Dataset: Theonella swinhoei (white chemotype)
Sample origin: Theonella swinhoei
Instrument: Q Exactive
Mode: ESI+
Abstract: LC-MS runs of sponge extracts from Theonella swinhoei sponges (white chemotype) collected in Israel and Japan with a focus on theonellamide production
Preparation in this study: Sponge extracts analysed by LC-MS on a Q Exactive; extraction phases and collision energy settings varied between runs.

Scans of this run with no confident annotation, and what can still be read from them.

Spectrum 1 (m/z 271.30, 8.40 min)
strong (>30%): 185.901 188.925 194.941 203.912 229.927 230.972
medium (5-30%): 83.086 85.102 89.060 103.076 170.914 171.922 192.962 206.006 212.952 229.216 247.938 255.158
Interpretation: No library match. Formula: undetermined. Low-mass fragments fit 85.102 C6H13+.

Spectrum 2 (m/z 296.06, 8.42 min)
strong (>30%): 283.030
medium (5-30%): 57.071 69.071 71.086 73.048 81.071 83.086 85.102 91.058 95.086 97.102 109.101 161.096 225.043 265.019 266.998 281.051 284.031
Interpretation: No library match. Formula: undetermined. Low-mass fragments fit 95.086 C7H11+, 85.102 C6H13+, 83.086 C6H11+, 81.071 C6H9+, 71.086 C5H11+, 69.071 C5H9+.

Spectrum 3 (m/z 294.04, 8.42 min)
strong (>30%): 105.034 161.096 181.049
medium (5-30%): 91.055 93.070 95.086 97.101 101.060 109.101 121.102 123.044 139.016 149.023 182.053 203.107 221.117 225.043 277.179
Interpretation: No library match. Formula: undetermined. Low-mass fragments fit 101.060 C5H9O2+, 93.070 C7H9+, 91.055 C7H7+. Commonly read as 91.055 (benzyl or tropylium), though other structures fit.

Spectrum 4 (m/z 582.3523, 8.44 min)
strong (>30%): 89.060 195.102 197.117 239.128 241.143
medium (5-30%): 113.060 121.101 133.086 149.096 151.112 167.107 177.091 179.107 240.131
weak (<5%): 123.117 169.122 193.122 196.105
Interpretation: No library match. Formula: undetermined. Low-mass fragments fit 121.101 C9H13+, 113.060 C6H9O2+, 89.060 C4H9O2+. Commonly read as 89.060 (polyethylene glycol unit), though other structures fit.

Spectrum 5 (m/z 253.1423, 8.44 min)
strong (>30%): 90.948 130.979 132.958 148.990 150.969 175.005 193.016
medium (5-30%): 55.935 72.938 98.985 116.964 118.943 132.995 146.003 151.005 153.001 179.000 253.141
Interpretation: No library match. Formula: undetermined.

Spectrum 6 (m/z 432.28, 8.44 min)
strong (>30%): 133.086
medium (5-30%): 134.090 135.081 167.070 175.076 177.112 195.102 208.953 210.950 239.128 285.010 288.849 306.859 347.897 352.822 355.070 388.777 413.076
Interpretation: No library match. Formula: undetermined. Low-mass fragments fit 135.081 C9H11O+, 133.086 C6H13O3+. Commonly read as 133.086 (polyethylene glycol unit), though other structures fit.

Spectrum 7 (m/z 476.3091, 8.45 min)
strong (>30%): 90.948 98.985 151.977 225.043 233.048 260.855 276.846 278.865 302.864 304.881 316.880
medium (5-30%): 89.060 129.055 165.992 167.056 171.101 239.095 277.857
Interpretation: Likely siloxane background ion. This scan alone may not settle the call.

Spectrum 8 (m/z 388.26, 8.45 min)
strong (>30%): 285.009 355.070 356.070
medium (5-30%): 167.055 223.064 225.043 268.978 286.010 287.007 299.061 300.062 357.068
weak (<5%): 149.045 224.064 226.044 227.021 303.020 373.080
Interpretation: Likely siloxane background ion.
